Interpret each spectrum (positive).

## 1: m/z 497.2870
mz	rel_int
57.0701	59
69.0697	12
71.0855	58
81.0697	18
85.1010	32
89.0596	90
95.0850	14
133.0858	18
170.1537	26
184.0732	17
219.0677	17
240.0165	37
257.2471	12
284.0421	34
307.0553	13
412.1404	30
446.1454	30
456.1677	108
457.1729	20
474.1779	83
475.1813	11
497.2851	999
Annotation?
Ion formula probably C28H42NaO6+. This ion alone may not settle the call. Retention 475 s.

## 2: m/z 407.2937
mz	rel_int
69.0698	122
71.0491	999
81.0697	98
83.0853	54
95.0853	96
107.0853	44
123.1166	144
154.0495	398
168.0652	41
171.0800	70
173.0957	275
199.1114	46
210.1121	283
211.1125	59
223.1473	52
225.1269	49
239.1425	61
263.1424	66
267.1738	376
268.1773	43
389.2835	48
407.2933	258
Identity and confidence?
Composition C28H39O2+; not identified further. Likely class: Steroids and steroid derivatives. This scan alone may not settle the call. Retention 476 s.

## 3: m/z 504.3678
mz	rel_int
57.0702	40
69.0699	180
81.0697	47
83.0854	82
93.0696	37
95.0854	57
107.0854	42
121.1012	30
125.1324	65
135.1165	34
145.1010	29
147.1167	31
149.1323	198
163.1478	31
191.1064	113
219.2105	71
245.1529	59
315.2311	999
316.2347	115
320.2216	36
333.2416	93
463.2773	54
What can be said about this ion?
Peaks explained: 315.2311 C21H31O2+, 191.1064 C12H15O2+, 149.1323 C11H17+, 69.0699 C5H9+. Ion C30H50NO5+, likely [M+NH4]+ of C30H46O5; structure open. Retention 478 s.

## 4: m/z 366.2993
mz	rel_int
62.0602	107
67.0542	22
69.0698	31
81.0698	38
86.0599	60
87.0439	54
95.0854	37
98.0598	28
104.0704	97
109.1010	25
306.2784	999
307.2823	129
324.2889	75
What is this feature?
Fragments: 324.2889 C20H38NO2+, 306.2784 C20H36NO+, 104.0704 C4H10NO2+, 87.0439 C4H7O2+, 86.0599 C4H8NO+, 62.0602 C2H8NO+. Ion C22H40NO3+, likely [M+H]+ of C22H39NO3; structure open. Likely class: Fatty Acyls. Retention 479 s.
Ranked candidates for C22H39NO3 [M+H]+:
- CCCCCC=CCC=CCCCCCCCC(=O)NCCOC(C)=O (in silico) (22%)
- something else (78%)

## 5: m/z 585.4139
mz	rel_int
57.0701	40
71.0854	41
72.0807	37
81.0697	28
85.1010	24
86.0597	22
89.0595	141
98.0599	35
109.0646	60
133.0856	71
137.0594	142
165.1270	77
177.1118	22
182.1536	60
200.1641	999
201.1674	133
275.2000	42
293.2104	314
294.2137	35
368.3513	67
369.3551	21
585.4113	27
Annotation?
Composition C36H57O6+; not identified further. This scan alone may not settle the call. Retention 480 s.

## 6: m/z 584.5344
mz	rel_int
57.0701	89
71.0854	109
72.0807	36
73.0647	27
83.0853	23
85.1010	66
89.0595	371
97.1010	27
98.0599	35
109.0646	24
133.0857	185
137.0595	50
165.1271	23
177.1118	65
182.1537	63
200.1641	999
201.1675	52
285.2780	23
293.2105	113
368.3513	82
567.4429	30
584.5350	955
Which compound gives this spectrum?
Ion formula probably C34H70N3O4+. This ion alone may not settle the call. Retention 481 s.

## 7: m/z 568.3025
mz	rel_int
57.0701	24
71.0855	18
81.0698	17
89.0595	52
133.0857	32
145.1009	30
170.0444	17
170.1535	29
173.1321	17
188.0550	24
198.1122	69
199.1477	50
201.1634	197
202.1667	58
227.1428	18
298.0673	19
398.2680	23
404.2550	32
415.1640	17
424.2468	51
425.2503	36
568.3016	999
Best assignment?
Ion C34H43NNaO5+, likely [M+Na]+ of C34H43NO5; structure open. This ion alone may not settle the call. Retention 483 s.

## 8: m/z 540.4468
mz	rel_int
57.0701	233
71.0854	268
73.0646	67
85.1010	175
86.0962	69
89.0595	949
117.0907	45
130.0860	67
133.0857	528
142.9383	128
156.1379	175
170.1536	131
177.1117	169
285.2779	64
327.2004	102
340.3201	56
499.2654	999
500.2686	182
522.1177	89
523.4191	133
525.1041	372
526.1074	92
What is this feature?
Composition C28H62NO8+; not identified further. This scan alone may not settle the call. Retention 483 s.

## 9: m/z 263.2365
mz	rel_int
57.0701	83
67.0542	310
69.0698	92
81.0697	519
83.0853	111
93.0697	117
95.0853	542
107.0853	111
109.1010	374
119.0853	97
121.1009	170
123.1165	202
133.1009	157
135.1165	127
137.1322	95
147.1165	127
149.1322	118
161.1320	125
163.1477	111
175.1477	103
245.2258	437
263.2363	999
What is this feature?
Composition C18H31O+; not identified further. Likely class: Fatty Acyls. Retention 483 s.

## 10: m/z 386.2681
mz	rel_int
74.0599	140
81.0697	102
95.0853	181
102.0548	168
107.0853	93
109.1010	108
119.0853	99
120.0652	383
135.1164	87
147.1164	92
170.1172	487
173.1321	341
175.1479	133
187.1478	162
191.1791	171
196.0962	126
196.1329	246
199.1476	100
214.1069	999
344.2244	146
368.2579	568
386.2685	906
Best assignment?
Fragment formulas: 368.2579 C24H34NO2+, 196.1329 C11H18NO2+, 173.1321 C13H17+, 170.1172 C9H16NO2+, 120.0652 C4H10NO3+, 95.0853 C7H11+. Ion C24H36NO3+, likely [M+H]+ of C24H35NO3; structure open. Retention 483 s.

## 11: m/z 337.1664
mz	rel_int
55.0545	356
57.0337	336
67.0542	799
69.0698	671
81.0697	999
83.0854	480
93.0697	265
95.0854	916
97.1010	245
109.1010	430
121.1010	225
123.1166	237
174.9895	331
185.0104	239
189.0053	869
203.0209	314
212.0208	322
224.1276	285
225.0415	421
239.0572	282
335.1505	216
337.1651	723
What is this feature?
Likely metal adduct ion. Retention 484 s.

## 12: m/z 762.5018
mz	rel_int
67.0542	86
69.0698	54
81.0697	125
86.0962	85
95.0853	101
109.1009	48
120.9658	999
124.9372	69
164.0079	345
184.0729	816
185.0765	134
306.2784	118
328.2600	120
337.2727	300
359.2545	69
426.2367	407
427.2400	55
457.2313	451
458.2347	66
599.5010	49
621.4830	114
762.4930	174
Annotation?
Main product ions: 457.2313 C21H39NaO7P+, 426.2367 C20H38NNaO5P+, 337.2727 C21H37O3+, 164.0079 C2H8NNaO4P+. Ion formula probably C41H74NNaO8P+. Retention 484 s.

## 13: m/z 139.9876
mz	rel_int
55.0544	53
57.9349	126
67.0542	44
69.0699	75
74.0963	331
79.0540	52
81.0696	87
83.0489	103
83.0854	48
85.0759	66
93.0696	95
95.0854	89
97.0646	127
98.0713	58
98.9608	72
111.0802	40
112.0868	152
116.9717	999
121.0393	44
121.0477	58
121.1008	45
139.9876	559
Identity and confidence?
Likely inorganic or metal-containing ion. This scan alone may not settle the call. Retention 485 s.

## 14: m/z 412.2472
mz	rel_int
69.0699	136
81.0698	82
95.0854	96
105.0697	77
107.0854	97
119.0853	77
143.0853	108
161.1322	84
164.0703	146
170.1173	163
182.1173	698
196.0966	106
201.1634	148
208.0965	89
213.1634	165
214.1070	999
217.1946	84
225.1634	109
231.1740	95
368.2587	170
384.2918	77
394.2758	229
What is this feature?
Main product ions: 368.2587 C24H34NO2+, 214.1070 C10H16NO4+, 213.1634 C16H21+, 201.1634 C15H21+, 182.1173 C10H16NO2+, 170.1173 C9H16NO2+. Ion formula probably C25H34NO4+. Retention 485 s.

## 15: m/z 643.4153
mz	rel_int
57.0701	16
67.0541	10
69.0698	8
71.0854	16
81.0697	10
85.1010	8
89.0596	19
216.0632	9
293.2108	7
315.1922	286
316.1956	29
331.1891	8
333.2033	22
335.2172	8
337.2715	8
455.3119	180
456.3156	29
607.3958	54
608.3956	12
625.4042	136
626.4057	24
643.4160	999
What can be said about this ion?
Ion formula probably C36H60NaO8+. This scan alone may not settle the call. Retention 486 s.

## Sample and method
Species: Alternaria
MS platform: Q Exactive
Material: fungal culture extract
Method: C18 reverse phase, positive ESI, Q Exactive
Time: 3 weeks
Extract: ethyl acetate
Study: Chemical and Genetic Fungal Diversity
Keywords: LCMS, ALTERNARIA
